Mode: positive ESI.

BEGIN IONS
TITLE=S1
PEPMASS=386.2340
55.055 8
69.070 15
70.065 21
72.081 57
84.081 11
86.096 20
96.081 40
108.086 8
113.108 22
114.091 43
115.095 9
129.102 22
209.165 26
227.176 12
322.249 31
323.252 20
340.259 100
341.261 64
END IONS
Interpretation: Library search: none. No formula scored well. Low-mass fragments fit 129.102 C6H13N2O+, 114.091 C6H12NO+, 113.108 C6H13N2+, 96.081 C6H10N+, 86.096 C5H12N+, 84.081 C5H10N+, 72.081 C4H10N+, 70.065 C4H8N+, 69.070 C5H9+, 55.055 C4H7+. Possible markers: 86.096 (leucine or isoleucine immonium), 70.065 (proline immonium). It comes off at 3.9 min.

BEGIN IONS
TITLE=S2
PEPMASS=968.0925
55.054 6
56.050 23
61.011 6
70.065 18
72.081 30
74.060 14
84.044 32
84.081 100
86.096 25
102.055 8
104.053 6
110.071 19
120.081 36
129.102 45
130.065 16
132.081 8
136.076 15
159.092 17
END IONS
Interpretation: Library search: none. No formula scored well. Low-mass fragments fit 159.092 C10H11N2+, 136.076 C8H10NO+, 132.081 C9H10N+, 130.065 C9H8N+, 129.102 C6H13N2O+, 120.081 C8H10N+, 110.071 C5H8N3+, 102.055 C4H8NO2+, 86.096 C5H12N+, 84.081 C5H10N+, 84.044 C4H6NO+, 74.060 C3H8NO+, 72.081 C4H10N+, 70.065 C4H8N+, 56.050 C3H6N+, 55.054 C4H7+. Possible markers: 159.092 (tryptophan immonium), 130.065 (indole methylene), 120.081 (phenylalanine immonium). It comes off at 4.4 min.

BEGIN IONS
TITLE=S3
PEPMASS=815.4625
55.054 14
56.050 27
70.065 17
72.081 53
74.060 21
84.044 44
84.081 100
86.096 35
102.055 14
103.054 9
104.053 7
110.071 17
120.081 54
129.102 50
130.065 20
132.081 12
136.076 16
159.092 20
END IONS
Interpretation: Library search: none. No formula scored well. Low-mass fragments fit 159.092 C10H11N2+, 136.076 C8H10NO+, 132.081 C9H10N+, 130.065 C9H8N+, 129.102 C6H13N2O+, 120.081 C8H10N+, 110.071 C5H8N3+, 103.054 C8H7+, 102.055 C4H8NO2+, 86.096 C5H12N+, 84.081 C5H10N+, 84.044 C4H6NO+, 74.060 C3H8NO+, 72.081 C4H10N+, 70.065 C4H8N+, 56.050 C3H6N+, 55.054 C4H7+. Possible markers: 159.092 (tryptophan immonium), 136.076 (tyrosine immonium), 130.065 (indole methylene). It comes off at 4.4 min.

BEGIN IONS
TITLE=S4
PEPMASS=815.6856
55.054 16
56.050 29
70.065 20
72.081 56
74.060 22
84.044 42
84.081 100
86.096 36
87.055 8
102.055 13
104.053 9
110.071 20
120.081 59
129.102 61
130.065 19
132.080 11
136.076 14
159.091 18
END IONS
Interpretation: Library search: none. No formula scored well. Low-mass fragments fit 159.091 C10H11N2+, 136.076 C8H10NO+, 132.080 C9H10N+, 130.065 C9H8N+, 129.102 C6H13N2O+, 120.081 C8H10N+, 110.071 C5H8N3+, 102.055 C4H8NO2+, 87.055 C3H7N2O+, 86.096 C5H12N+, 84.081 C5H10N+, 84.044 C4H6NO+, 74.060 C3H8NO+, 72.081 C4H10N+, 70.065 C4H8N+, 56.050 C3H6N+, 55.054 C4H7+. Possible markers: 159.091 (tryptophan immonium), 130.065 (indole methylene), 120.081 (phenylalanine immonium). It comes off at 4.4 min.

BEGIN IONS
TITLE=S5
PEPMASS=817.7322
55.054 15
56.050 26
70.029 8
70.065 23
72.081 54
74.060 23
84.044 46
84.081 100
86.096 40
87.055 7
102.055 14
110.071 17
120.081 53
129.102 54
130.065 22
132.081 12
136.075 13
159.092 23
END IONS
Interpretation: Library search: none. No formula scored well. Low-mass fragments fit 159.092 C10H11N2+, 136.075 C8H10NO+, 132.081 C9H10N+, 130.065 C9H8N+, 129.102 C6H13N2O+, 120.081 C8H10N+, 110.071 C5H8N3+, 102.055 C4H8NO2+, 87.055 C3H7N2O+, 86.096 C5H12N+, 84.081 C5H10N+, 84.044 C4H6NO+, 74.060 C3H8NO+, 72.081 C4H10N+, 70.065 C4H8N+, 70.029 C3H4NO+, 56.050 C3H6N+, 55.054 C4H7+. Possible markers: 159.092 (tryptophan immonium), 130.065 (indole methylene), 120.081 (phenylalanine immonium). It comes off at 4.5 min.

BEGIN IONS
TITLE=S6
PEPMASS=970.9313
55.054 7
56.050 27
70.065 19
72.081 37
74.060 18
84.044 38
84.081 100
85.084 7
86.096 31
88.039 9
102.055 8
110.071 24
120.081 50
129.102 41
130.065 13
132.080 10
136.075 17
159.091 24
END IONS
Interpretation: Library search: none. No formula scored well. Low-mass fragments fit 159.091 C10H11N2+, 136.075 C8H10NO+, 132.080 C9H10N+, 130.065 C9H8N+, 129.102 C6H13N2O+, 120.081 C8H10N+, 110.071 C5H8N3+, 102.055 C4H8NO2+, 88.039 C3H6NO2+, 86.096 C5H12N+, 84.081 C5H10N+, 84.044 C4H6NO+, 74.060 C3H8NO+, 72.081 C4H10N+, 70.065 C4H8N+, 56.050 C3H6N+, 55.054 C4H7+. Possible markers: 159.091 (tryptophan immonium), 136.075 (tyrosine immonium), 120.081 (phenylalanine immonium). It comes off at 4.5 min.

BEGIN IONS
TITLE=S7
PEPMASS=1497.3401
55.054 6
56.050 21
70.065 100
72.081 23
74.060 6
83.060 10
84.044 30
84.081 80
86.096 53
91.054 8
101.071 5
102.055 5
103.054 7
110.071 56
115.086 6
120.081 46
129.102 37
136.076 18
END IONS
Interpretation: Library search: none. No formula scored well. Low-mass fragments fit 136.076 C8H10NO+, 129.102 C6H13N2O+, 120.081 C8H10N+, 115.086 C5H11N2O+, 110.071 C5H8N3+, 103.054 C8H7+, 102.055 C4H8NO2+, 101.071 C4H9N2O+, 91.054 C7H7+, 86.096 C5H12N+, 84.081 C5H10N+, 84.044 C4H6NO+, 83.060 C4H7N2+, 74.060 C3H8NO+, 72.081 C4H10N+, 70.065 C4H8N+, 56.050 C3H6N+, 55.054 C4H7+. Possible markers: 136.076 (tyrosine immonium), 120.081 (phenylalanine immonium), 110.071 (histidine immonium). It comes off at 5.0 min.

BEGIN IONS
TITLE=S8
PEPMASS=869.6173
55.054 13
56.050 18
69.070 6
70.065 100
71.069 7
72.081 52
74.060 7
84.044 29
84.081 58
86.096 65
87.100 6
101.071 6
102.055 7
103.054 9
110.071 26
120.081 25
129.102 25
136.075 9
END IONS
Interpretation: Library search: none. No formula scored well. Low-mass fragments fit 136.075 C8H10NO+, 129.102 C6H13N2O+, 120.081 C8H10N+, 110.071 C5H8N3+, 103.054 C8H7+, 102.055 C4H8NO2+, 101.071 C4H9N2O+, 86.096 C5H12N+, 84.081 C5H10N+, 84.044 C4H6NO+, 74.060 C3H8NO+, 72.081 C4H10N+, 70.065 C4H8N+, 69.070 C5H9+, 56.050 C3H6N+, 55.054 C4H7+. Possible markers: 120.081 (phenylalanine immonium), 110.071 (histidine immonium), 86.096 (leucine or isoleucine immonium). It comes off at 5.3 min.

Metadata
Organism or sample type: Mus musculus
Instrument: Q Exactive
Material: jejunum
Genotype: wild type
Extract: 70% methanol
Dataset: BAAT knockout mouse metabolome
